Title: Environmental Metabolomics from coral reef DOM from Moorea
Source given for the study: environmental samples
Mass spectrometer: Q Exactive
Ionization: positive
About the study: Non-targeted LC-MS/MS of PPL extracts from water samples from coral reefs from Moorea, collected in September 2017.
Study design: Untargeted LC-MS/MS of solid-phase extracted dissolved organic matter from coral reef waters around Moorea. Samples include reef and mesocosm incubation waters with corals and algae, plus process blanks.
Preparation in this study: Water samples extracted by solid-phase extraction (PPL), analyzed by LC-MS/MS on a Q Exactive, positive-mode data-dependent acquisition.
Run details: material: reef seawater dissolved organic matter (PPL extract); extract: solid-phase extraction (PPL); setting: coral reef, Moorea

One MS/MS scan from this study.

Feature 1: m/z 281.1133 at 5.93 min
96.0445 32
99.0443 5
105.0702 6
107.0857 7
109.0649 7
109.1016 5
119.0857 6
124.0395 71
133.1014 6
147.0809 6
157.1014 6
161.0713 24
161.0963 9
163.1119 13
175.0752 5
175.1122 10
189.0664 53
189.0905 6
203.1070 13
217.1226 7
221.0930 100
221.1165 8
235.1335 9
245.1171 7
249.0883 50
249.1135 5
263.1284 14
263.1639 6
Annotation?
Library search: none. No formula scored well. By mass alone: 163.1119 C11H15O+, 157.1014 C12H13+, 133.1014 C10H13+, 124.0395 C6H6NO2+, 119.0857 C9H11+, 109.1016 C8H13+, 109.0649 C7H9O+, 107.0857 C8H11+, 105.0702 C8H9+, 99.0443 C5H7O2+, 96.0445 C5H6NO+.
